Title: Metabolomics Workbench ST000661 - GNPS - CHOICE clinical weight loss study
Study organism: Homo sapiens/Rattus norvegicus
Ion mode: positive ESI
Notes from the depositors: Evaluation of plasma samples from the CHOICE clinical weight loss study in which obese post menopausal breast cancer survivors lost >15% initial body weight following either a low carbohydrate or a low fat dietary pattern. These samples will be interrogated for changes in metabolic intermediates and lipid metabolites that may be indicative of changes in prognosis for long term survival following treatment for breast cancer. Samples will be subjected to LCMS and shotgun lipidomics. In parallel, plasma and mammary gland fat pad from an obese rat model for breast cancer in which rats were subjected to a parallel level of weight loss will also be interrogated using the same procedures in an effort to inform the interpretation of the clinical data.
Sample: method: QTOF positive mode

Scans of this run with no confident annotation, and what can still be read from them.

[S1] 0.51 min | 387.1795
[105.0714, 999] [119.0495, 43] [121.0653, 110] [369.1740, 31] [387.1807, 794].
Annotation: Composition C22H27O6+; not identified further. This scan alone may not settle the call.

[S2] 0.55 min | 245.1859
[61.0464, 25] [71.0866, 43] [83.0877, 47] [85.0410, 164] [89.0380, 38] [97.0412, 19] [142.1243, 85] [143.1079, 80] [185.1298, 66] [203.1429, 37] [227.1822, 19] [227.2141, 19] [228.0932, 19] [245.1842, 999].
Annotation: Small ions: 71.0866 C5H11+.

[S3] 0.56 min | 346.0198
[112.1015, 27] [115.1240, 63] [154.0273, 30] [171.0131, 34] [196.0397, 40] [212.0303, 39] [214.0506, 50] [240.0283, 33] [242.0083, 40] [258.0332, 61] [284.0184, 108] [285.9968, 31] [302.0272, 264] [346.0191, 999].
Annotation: Likely metal adduct ion. Confidence 0.65.

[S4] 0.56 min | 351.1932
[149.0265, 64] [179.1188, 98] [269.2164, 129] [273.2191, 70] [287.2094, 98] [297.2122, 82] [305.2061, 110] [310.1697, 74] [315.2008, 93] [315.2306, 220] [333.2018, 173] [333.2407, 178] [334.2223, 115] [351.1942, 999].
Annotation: Best ion formula, uncertain: C18H32KO4+. This ion alone may not settle the call.

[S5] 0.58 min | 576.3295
[104.1080, 51](C5H14NO+) [116.9704, 31] [142.1601, 16] [184.0734, 293](C5H15NO4P+) [195.0358, 50] [200.2017, 30](C12H26NO+) [377.2538, 16] [382.2740, 50] [436.2083, 15](C19H35NO8P+) [520.1436, 15] [540.3120, 68](C28H47NO7P+ (loss of 2 H2O)) [556.5562, 13] [558.3182, 258](C28H49NO8P+ (loss of H2O)) [576.3272, 999](C28H51NO9P+ (precursor)).
Annotation: Likely formula C28H50NO9P ([M+H]+, ion C28H51NO9P+). Likely class: Glycerophospholipids. Confidence 0.92.

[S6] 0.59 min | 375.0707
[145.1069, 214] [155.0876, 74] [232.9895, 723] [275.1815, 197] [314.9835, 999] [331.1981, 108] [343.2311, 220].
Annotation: Likely inorganic or metal-containing ion. This scan alone may not settle the call. Confidence 0.76.

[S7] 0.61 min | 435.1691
[59.0635, 27] [117.0102, 119] [135.0211, 28](C4H8O3P+) [147.0201, 104](C5H8O3P+) [159.0206, 34](C6H8O3P+) [165.0313, 178](C5H10O4P+) [183.0416, 288] [229.0027, 632](C5H11O6P2+) [292.2031, 23] [361.1048, 40] [376.2602, 302] [379.1071, 83](C15H25O7P2+ (loss of C4H8)) [417.1569, 31](C19H31O6P2+ (loss of H2O)) [435.1682, 999](C19H33O7P2+ (precursor)).
Annotation: Likely formula C19H32O7P2 ([M+H]+, ion C19H33O7P2+). Likely class: Benzene and substituted derivatives. This scan alone may not settle the call. Confidence 0.88.
Possible structures for C19H32O7P2 [M+H]+ (probability): CC(C)(C)c1ccc(OP2OCC(CO)(COP(O)O)CO2)c(C(C)(C)C)c1 (in silico) (0.16); not listed (0.84)

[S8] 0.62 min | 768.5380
[376.2601, 999](C21H34N3O3+) [393.2861, 692](C21H37N4O3+) [751.5092, 161](C42H67N6O6+ (loss of NH3)) [768.5360, 190](C42H70N7O6+ (precursor)).
Annotation: Tentatively CC(C)(C)C(=O)Nc1cc(NC(=O)C(C)(C)C)cc(NC(=O)C(C)(C)C)c1 (C21H33N3O3, [2M+NH4]+). This ion alone may not settle the call. Confidence 0.54.
